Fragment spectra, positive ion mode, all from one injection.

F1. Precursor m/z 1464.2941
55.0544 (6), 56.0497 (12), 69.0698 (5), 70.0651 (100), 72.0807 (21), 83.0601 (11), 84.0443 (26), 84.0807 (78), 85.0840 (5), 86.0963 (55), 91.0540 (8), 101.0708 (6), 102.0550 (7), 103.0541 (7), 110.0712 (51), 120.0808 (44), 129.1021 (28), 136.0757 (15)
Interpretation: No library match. No formula scored well. Low-mass fragments fit 136.0757 C8H10NO+, 129.1021 C6H13N2O+, 120.0808 C8H10N+, 110.0712 C5H8N3+, 103.0541 C8H7+, 102.0550 C4H8NO2+, 101.0708 C4H9N2O+, 91.0540 C7H7+, 86.0963 C5H12N+, 84.0807 C5H10N+, 84.0443 C4H6NO+, 83.0601 C4H7N2+, 72.0807 C4H10N+, 70.0651 C4H8N+, 56.0497 C3H6N+, 55.0544 C4H7+. Often a marker: 136.0757 (tyrosine immonium), 120.0808 (phenylalanine immonium), 110.0712 (histidine immonium); isomers are possible. Elutes at 5.8 min.

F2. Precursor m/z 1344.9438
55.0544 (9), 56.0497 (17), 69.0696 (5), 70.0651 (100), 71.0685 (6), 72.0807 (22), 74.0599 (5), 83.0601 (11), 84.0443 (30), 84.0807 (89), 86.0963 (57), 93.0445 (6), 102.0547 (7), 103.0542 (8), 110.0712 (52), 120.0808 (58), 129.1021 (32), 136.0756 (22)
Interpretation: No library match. No formula scored well. Low-mass fragments fit 136.0756 C8H10NO+, 129.1021 C6H13N2O+, 120.0808 C8H10N+, 110.0712 C5H8N3+, 103.0542 C8H7+, 102.0547 C4H8NO2+, 93.0445 C5H5N2+, 86.0963 C5H12N+, 84.0807 C5H10N+, 84.0443 C4H6NO+, 83.0601 C4H7N2+, 72.0807 C4H10N+, 70.0651 C4H8N+, 56.0497 C3H6N+, 55.0544 C4H7+. Often a marker: 136.0756 (tyrosine immonium), 120.0808 (phenylalanine immonium), 110.0712 (histidine immonium); isomers are possible. Elutes at 5.8 min.

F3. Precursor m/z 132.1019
69.0699 (5, C5H9+ (loss of CH5NO2)), 72.0443 (19, C3H6NO+ (loss of C3H8O)), 86.0963 (100, C5H12N+ (loss of CH2O2)), 88.0041 (11), 89.0018 (6), 97.0095 (17), 98.0072 (9), 115.9640 (3)
Interpretation: [M+H]+ of C6H13NO2; a weak lead is Leucine, CC(C)CC(N)C(=O)O or something close to it. Class: Carboxylic acids and derivatives. Elutes at 5.9 min.
Ranked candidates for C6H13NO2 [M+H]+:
- 68% Leucine, CC(C)CC(N)C(=O)O
- 4% Isoleucine, CCC(C)C(N)C(=O)O
- 28% other

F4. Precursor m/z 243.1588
55.0544 (44, C4H7+ (loss of C9H16O4)), 69.0663 (13), 69.0698 (86, C5H9+ (loss of C8H14O4)), 83.0854 (90, C6H11+ (loss of C7H12O4)), 111.0806 (28, C7H11O+ (loss of C6H12O3)), 157.0871 (11), 175.0960 (43, C8H15O4+ (loss of C5H8)), 243.1588 (100, C13H23O4+ (precursor))
Interpretation: Best ion formula, uncertain: C13H23O4+. Elutes at 5.9 min.
Ranked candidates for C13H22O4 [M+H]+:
- 11% 2,4,7,7,9-pentamethyl-1,5-dioxecane-6,10-dione, CC1CC(C)OC(=O)C(C)(C)CC(C)C(=O)O1
- 89% other

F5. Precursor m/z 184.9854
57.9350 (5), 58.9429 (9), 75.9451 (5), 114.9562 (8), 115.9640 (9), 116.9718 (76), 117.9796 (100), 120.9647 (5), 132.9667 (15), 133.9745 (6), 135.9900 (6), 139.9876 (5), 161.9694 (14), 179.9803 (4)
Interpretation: Likely inorganic or metal-containing ion. Elutes at 5.9 min.

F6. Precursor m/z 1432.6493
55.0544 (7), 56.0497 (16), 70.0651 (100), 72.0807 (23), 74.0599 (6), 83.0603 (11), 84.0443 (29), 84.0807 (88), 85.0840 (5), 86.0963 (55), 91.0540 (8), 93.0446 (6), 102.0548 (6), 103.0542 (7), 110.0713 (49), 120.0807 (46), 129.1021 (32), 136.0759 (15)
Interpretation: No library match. No formula scored well. Low-mass fragments fit 136.0759 C8H10NO+, 129.1021 C6H13N2O+, 120.0807 C8H10N+, 110.0713 C5H8N3+, 103.0542 C8H7+, 102.0548 C4H8NO2+, 93.0446 C5H5N2+, 91.0540 C7H7+, 86.0963 C5H12N+, 84.0807 C5H10N+, 84.0443 C4H6NO+, 83.0603 C4H7N2+, 74.0599 C3H8NO+, 72.0807 C4H10N+, 70.0651 C4H8N+, 56.0497 C3H6N+, 55.0544 C4H7+. Often a marker: 136.0759 (tyrosine immonium), 120.0807 (phenylalanine immonium), 110.0713 (histidine immonium); isomers are possible. Elutes at 5.9 min.

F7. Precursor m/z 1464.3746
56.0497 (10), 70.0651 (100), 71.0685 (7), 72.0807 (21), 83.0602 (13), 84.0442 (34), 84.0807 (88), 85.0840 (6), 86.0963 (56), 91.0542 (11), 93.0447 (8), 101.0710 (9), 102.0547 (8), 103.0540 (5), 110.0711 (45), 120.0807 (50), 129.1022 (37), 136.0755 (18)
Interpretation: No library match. No formula scored well. Low-mass fragments fit 136.0755 C8H10NO+, 129.1022 C6H13N2O+, 120.0807 C8H10N+, 110.0711 C5H8N3+, 103.0540 C8H7+, 102.0547 C4H8NO2+, 101.0710 C4H9N2O+, 93.0447 C5H5N2+, 91.0542 C7H7+, 86.0963 C5H12N+, 84.0807 C5H10N+, 84.0442 C4H6NO+, 83.0602 C4H7N2+, 72.0807 C4H10N+, 70.0651 C4H8N+, 56.0497 C3H6N+. Often a marker: 136.0755 (tyrosine immonium), 120.0807 (phenylalanine immonium), 110.0711 (histidine immonium); isomers are possible. Elutes at 5.9 min.

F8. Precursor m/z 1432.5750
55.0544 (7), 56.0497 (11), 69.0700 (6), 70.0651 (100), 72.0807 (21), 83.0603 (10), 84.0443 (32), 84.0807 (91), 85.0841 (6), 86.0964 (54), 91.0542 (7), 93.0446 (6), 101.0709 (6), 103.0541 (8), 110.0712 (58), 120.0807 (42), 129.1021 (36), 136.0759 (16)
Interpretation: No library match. No formula scored well. Low-mass fragments fit 136.0759 C8H10NO+, 129.1021 C6H13N2O+, 120.0807 C8H10N+, 110.0712 C5H8N3+, 103.0541 C8H7+, 101.0709 C4H9N2O+, 93.0446 C5H5N2+, 91.0542 C7H7+, 86.0964 C5H12N+, 84.0807 C5H10N+, 84.0443 C4H6NO+, 83.0603 C4H7N2+, 72.0807 C4H10N+, 70.0651 C4H8N+, 69.0700 C5H9+, 56.0497 C3H6N+, 55.0544 C4H7+. Often a marker: 136.0759 (tyrosine immonium), 120.0807 (phenylalanine immonium), 110.0712 (histidine immonium); isomers are possible. Elutes at 5.9 min.

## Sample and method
Sample origin: Mus musculus
Instrument: Q Exactive
Material: blood serum
Extract: 70% methanol
Title: BAAT knockout mouse metabolome
